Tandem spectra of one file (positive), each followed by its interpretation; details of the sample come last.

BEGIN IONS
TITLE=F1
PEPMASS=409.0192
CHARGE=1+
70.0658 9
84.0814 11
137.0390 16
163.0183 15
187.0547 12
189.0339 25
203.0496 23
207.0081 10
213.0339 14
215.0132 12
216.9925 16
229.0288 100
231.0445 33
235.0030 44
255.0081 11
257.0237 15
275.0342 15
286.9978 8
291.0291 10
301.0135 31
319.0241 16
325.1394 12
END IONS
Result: Reads as metal adduct ion. Eluted at 1.8 min.

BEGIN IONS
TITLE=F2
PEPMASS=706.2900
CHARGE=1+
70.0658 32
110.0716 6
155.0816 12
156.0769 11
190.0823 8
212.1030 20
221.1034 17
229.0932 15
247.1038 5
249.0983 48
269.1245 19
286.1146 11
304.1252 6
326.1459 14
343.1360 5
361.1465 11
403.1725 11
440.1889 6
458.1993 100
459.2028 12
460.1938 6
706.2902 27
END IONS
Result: By mass alone: 156.0769 C6H10N3O2+, 110.0716 C5H8N3+, 70.0658 C4H8N+. Commonly read as 70.0658 (proline immonium), though other structures fit. Formula candidates: C36H44N5O8S+, score 0.09. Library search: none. Eluted at 1.9 min.

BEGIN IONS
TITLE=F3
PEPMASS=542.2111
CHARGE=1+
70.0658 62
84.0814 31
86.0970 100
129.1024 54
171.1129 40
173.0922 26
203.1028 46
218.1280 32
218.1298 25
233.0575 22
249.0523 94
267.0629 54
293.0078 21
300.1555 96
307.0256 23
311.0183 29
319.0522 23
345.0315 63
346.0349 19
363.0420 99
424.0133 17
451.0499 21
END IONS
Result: By mass alone: 173.0922 C7H13N2O3+, 129.1024 C6H13N2O+, 86.0970 C5H12N+, 84.0814 C5H10N+, 70.0658 C4H8N+. Commonly read as 86.0970 (leucine or isoleucine immonium), 84.0814 (lysine or pipecolate immonium), 70.0658 (proline immonium), though other structures fit. No formula scored well. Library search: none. Eluted at 2.0 min.

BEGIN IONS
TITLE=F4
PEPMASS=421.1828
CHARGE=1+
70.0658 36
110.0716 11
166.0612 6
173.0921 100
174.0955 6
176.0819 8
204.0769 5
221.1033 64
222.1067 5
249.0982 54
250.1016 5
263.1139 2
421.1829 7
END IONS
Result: [M+H]+ of C18H24N6O6; a weak lead is O=C(O)CNC(=O)C1CCCN1C(=O)C(Cc1cnc[nH]1)NC(=O)C1CCC(=O)N1 or something close to it. Eluted at 2.0 min.
Candidates for C18H24N6O6 [M+H]+, with the chance of each: O=C(O)CNC(=O)C1CCCN1C(=O)C(Cc1cnc[nH]1)NC(=O)C1CCC(=O)N1 (0.59) | something else (0.41)
Fragment ions: 421.1829 precursor | 249.0982 C11H13N4O3+ | 204.0769 C10H10N3O2+ | 176.0819 C9H10N3O+ | 173.0921 C7H13N2O3+ | 166.0612 C7H8N3O2+ | 110.0716 C5H8N3+ | 70.0658 C4H8N+

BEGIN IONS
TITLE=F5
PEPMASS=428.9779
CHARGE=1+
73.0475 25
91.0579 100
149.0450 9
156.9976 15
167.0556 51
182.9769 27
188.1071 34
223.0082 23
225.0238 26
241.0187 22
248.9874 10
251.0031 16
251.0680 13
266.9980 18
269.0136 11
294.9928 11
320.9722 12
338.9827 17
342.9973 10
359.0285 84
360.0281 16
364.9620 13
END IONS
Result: Neutral losses: CH2O2 + H2O to 364.9620. By mass alone: 149.0450 C5H9O5+. No formula scored well. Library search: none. Eluted at 2.0 min.

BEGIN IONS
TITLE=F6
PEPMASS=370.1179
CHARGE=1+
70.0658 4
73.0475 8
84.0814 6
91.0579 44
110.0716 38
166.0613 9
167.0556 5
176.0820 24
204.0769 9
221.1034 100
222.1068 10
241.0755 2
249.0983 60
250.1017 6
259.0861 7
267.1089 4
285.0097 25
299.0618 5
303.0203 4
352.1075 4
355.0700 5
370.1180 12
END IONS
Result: Composition C14H20N5O5S+; not identified further. Likely class: Polypeptides. Eluted at 2.1 min.
Candidates, with the chance of each: NC(CCC(=O)O)C(=O)NC(Cc1cnc[nH]1)C(=O)NC(CS)C(=O)O as [M+H-H2O]+ (0.22) | O=C1CCC(C(=O)NC(Cc2cnc[nH]2)C(=O)NC(CS)C(=O)O)N1 as [M+H]+ (in silico) (0.13) | something else (0.65)
Fragment ions: 370.1180 precursor | 299.0618 C14H11N4O2S+ loss of H9NO3 | 267.1089 C11H15N4O4+ | 259.0861 C9H15N4O3S+ | 249.0983 C11H13N4O3+ | 221.1034 C10H13N4O2+ | 204.0769 C10H10N3O2+ | 176.0820 C9H10N3O+ | 166.0613 C7H8N3O2+ | 110.0716 C5H8N3+ | 91.0579 C4H11S+ | 84.0814 C5H10N+ | 70.0658 C4H8N+

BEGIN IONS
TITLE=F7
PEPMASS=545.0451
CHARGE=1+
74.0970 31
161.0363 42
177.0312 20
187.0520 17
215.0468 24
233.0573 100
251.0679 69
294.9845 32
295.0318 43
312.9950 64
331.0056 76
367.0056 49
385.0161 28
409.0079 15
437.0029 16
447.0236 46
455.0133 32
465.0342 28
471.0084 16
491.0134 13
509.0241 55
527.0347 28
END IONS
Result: Neutral losses: H2O to 527.0347, 2 H2O to 509.0241, 3 H2O to 491.0134. By mass alone: 74.0970 C4H12N+. No formula scored well. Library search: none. Eluted at 2.1 min.

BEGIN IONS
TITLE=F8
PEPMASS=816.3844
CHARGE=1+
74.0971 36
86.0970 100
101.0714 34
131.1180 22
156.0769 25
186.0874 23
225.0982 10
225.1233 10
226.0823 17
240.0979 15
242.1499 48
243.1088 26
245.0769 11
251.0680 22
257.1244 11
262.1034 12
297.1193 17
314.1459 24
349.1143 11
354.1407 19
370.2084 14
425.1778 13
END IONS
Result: By mass alone: 156.0769 C6H10N3O2+, 101.0714 C4H9N2O+, 86.0970 C5H12N+, 74.0971 C4H12N+. Commonly read as 86.0970 (leucine or isoleucine immonium), though other structures fit. No formula scored well. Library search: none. Eluted at 2.2 min.

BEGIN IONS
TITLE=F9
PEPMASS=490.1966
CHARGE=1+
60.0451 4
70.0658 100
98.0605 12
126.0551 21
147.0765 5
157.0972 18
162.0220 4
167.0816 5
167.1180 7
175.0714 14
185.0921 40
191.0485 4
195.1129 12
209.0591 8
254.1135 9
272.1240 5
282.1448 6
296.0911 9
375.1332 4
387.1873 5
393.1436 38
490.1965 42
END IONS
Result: By mass alone: 126.0551 C6H8NO2+, 98.0605 C5H8NO+, 70.0658 C4H8N+. Commonly read as 70.0658 (proline immonium), though other structures fit. No formula scored well. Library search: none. Eluted at 2.2 min.

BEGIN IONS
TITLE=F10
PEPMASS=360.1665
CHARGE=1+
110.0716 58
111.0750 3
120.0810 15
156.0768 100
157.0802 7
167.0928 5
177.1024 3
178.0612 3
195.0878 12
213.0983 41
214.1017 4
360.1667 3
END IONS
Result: [M+H]+ of C17H21N5O4; a weak lead is NC(Cc1ccccc1)C(=O)NCC(=O)NC(Cc1cnc[nH]1)C(=O)O or something close to it. Likely class: Polypeptides. Eluted at 2.2 min.
Candidates for C17H21N5O4 [M+H]+, with the chance of each: NC(Cc1ccccc1)C(=O)NCC(=O)NC(Cc1cnc[nH]1)C(=O)O (0.60) | something else (0.40)
Fragment ions: 360.1667 precursor | 213.0983 C8H13N4O3+ | 195.0878 C8H11N4O2+ | 167.0928 C7H11N4O+ | 156.0768 C6H10N3O2+ | 120.0810 C8H10N+ | 110.0716 C5H8N3+

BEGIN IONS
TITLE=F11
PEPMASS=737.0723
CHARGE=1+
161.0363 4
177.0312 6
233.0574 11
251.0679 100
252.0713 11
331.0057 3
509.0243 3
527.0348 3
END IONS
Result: Formula candidates: C28H27NaO20P+, score 0.32; C23H31O23P2+, score 0.27. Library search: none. Eluted at 2.2 min.

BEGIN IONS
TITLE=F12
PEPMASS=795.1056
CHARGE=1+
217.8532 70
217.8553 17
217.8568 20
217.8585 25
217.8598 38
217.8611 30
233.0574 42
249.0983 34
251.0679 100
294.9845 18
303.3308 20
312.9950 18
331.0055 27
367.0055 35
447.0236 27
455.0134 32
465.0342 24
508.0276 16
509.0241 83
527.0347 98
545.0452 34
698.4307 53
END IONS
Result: No formula scored well. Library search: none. Eluted at 2.3 min.

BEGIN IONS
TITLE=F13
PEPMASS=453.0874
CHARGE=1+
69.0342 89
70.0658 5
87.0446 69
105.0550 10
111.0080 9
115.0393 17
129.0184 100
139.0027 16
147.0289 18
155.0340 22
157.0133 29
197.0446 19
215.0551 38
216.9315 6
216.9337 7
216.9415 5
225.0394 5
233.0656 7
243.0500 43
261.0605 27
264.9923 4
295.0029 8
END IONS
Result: C16H21O15+; most likely C16H20O15 as [M+H]+. No structure assigned. Eluted at 2.3 min.
Fragment ions: 261.0605 C10H13O8+ | 243.0500 C10H11O7+ | 233.0656 C9H13O7+ | 225.0394 C10H9O6+ | 215.0551 C9H11O6+ | 197.0446 C9H9O5+ | 157.0133 C6H5O5+ | 155.0340 C7H7O4+ | 147.0289 C5H7O5+ | 129.0184 C5H5O4+ | 115.0393 C5H7O3+ | 111.0080 C5H3O3+ | 105.0550 C4H9O3+ | 87.0446 C4H7O2+ | 69.0342 C4H5O+

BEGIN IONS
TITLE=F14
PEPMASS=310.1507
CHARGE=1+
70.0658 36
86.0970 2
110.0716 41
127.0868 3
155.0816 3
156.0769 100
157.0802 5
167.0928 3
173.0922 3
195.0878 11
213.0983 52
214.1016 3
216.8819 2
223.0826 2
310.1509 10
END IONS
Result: [M+H]+ of C13H19N5O4; a weak lead is O=C(CNC(=O)C1CCCN1)NC(Cc1cnc[nH]1)C(=O)O or something close to it. Likely class: Polypeptides. Eluted at 2.3 min.
Candidates for C13H19N5O4 [M+H]+, with the chance of each: O=C(CNC(=O)C1CCCN1)NC(Cc1cnc[nH]1)C(=O)O (0.39) | something else (0.61)
Fragment ions: 310.1509 precursor | 213.0983 C8H13N4O3+ loss of C5H7NO | 195.0878 C8H11N4O2+ | 156.0769 C6H10N3O2+ | 110.0716 C5H8N3+ | 70.0658 C4H8N+

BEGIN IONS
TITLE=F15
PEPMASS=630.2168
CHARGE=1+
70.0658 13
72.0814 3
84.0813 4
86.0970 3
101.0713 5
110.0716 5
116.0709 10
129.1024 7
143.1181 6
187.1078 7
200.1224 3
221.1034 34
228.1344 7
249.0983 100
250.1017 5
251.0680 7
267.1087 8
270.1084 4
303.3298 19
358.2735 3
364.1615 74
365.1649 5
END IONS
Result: By mass alone: 129.1024 C6H13N2O+, 116.0709 C5H10NO2+, 70.0658 C4H8N+. No formula scored well. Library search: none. Eluted at 2.3 min.

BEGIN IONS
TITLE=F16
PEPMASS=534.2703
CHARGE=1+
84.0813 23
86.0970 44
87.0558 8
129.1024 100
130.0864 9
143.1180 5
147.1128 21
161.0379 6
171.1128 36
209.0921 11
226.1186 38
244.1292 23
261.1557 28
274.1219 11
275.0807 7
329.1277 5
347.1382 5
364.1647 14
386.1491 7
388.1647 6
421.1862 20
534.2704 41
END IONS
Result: By mass alone: 147.1128 C6H15N2O2+, 87.0558 C3H7N2O+, 86.0970 C5H12N+, 84.0813 C5H10N+. Commonly read as 86.0970 (leucine or isoleucine immonium), 84.0813 (lysine or pipecolate immonium), though other structures fit. No formula scored well. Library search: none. Eluted at 2.3 min.

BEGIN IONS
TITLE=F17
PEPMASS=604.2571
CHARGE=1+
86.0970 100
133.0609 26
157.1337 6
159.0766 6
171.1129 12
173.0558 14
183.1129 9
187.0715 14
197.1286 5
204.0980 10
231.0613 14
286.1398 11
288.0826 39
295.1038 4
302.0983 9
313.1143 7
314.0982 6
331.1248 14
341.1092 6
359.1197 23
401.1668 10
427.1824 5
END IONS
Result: By mass alone: 173.0558 C6H9N2O4+, 159.0766 C6H11N2O3+, 86.0970 C5H12N+. Commonly read as 86.0970 (leucine or isoleucine immonium), though other structures fit. No formula scored well. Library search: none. Eluted at 2.4 min.

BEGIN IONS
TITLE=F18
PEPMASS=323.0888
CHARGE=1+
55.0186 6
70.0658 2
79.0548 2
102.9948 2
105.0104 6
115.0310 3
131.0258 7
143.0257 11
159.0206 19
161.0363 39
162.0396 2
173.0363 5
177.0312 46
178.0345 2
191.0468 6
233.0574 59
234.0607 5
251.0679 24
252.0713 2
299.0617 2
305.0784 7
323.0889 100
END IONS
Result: Reads as metal adduct ion. Eluted at 2.4 min.

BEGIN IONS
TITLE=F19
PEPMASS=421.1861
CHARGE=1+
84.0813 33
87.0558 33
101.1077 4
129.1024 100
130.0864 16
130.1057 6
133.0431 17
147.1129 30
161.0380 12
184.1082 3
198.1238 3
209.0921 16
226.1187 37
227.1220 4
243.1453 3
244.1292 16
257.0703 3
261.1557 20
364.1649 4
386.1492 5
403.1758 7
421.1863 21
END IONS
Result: By mass alone: 147.1129 C6H15N2O2+, 129.1024 C6H13N2O+, 87.0558 C3H7N2O+, 84.0813 C5H10N+. Commonly read as 84.0813 (lysine or pipecolate immonium), though other structures fit. Formula candidates: C15H29N6O6S+, score 0.08. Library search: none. Eluted at 2.4 min.

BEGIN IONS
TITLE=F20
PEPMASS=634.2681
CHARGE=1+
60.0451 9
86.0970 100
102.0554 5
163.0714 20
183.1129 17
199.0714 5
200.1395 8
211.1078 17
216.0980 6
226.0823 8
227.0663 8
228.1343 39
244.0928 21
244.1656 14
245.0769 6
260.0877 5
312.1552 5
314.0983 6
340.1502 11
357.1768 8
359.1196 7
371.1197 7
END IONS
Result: By mass alone: 86.0970 C5H12N+, 60.0451 C2H6NO+. Commonly read as 86.0970 (leucine or isoleucine immonium), though other structures fit. No formula scored well. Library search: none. Eluted at 2.4 min.

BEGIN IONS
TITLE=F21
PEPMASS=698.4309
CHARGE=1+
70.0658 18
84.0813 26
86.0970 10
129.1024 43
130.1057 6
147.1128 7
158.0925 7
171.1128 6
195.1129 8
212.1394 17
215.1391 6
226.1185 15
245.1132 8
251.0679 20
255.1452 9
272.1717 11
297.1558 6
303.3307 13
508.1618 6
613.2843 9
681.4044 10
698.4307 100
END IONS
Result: Neutral losses: NH3 to 681.4044. By mass alone: 158.0925 C6H12N3O2+, 147.1128 C6H15N2O2+, 129.1024 C6H13N2O+, 86.0970 C5H12N+, 84.0813 C5H10N+, 70.0658 C4H8N+. Commonly read as 86.0970 (leucine or isoleucine immonium), 84.0813 (lysine or pipecolate immonium), 70.0658 (proline immonium), though other structures fit. Formula candidates: C38H60N5O5S+, score 0.18. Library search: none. Eluted at 2.4 min.

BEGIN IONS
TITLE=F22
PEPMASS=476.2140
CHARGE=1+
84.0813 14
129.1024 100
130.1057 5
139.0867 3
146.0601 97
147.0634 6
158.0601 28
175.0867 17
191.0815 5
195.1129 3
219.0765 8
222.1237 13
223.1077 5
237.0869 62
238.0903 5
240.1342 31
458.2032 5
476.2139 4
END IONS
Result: C22H30N5O7+; most likely C22H29N5O7 as [M+H]+. No structure assigned. Eluted at 2.5 min.
Candidates for C22H29N5O7 [M+H]+, with the chance of each: NCCCCC(NC(=O)C1CCC(=O)N1)C(=O)NC(CC1(O)C(=O)Nc2ccccc21)C(=O)O (in silico) (0.19) | something else (0.81)
Fragment ions: 476.2139 precursor | 458.2032 C22H28N5O6+ loss of H2O | 240.1342 C11H18N3O3+ | 237.0869 C11H13N2O4+ | 223.1077 C11H15N2O3+ | 222.1237 C11H16N3O2+ | 219.0765 C11H11N2O3+ | 191.0815 C10H11N2O2+ | 175.0867 C10H11N2O+ | 158.0601 C10H8NO+ | 146.0601 C9H8NO+ | 129.1024 C6H13N2O+ | 84.0813 C5H10N+

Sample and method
Source: Vipera
Mass spectrometer: Q Exactive HF
Preparation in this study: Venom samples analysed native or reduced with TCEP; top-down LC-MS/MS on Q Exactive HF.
Sample metadata: treatment: reduced with TCEP; material: venom
Study: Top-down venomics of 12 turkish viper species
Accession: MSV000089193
